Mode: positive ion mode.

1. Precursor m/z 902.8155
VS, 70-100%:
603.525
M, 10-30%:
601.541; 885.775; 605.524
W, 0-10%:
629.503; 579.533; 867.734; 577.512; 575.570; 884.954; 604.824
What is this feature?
Composition C57H108NO6+; not identified further. A better scan would help confirm this. Retention time: 28.5 min.

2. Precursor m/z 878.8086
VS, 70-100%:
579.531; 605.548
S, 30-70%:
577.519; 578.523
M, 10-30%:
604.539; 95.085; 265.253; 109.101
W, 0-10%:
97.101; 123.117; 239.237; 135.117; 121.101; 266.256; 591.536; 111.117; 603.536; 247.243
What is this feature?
Tentative composition C55H106NO6+. The selected precursor is its M+2 isotope peak. Retention time: 28.5 min.

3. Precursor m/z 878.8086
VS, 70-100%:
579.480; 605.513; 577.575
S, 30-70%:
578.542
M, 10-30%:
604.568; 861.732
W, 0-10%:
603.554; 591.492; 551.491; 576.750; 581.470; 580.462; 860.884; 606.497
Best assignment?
Tentative composition C55H106NO6+. The selected precursor is its M+2 isotope peak. Retention time: 28.5 min.

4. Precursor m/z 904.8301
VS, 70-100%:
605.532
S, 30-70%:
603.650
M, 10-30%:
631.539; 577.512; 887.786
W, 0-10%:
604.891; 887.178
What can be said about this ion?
Composition C57H110NO6+; not identified further. A better scan would help confirm this. Retention time: 28.5 min.

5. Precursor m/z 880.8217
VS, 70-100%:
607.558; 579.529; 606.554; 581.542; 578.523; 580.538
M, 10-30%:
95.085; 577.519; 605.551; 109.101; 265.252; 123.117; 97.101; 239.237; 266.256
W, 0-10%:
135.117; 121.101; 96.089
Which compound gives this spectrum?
Composition C55H108NO6+; not identified further. The selected precursor is its M+2 isotope peak. Retention time: 28.6 min.

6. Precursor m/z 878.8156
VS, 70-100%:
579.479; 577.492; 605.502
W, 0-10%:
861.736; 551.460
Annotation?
Composition C55H108NO6+; not identified further. A better scan would help confirm this. Some main peaks are unassigned, so the spectrum may be mixed. Retention time: 28.6 min.

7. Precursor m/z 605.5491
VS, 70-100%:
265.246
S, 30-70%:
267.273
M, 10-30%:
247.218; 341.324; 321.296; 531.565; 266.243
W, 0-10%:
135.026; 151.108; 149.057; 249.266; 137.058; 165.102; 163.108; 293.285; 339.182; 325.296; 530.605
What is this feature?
Composition C39H73O4+; not identified further. A better scan would help confirm this. Some main peaks are unassigned, so the spectrum may be mixed. Retention time: 28.6 min.

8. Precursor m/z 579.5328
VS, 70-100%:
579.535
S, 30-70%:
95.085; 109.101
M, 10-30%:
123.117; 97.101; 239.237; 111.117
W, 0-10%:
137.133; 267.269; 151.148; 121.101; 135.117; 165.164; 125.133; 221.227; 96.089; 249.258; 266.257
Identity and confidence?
Tentative composition C37H71O4+. Retention time: 28.7 min.
Assigned peaks: 95.085 = C7H11+; 97.101 = C7H13+; 109.101 = C8H13+; 111.117 = C8H15+; 121.101 = C9H13+; 123.117 = C9H15+; 125.133 = C9H17+; 135.117 = C10H15+; 137.133 = C10H17+; 151.148 = C11H19+; 165.164 = C12H21+; 221.227 = C16H29+; 239.237 = C16H31O+; 267.269 = C18H35O+; 579.535 = precursor

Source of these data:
Organism or sample type: Homo sapiens
Mass spectrometer: LTQ Velos ETD
Sample: clinical group: undiagnosed disease network participant (proband or relative); material: blood plasma; method: LC-MS/MS lipidomics positive mode
Data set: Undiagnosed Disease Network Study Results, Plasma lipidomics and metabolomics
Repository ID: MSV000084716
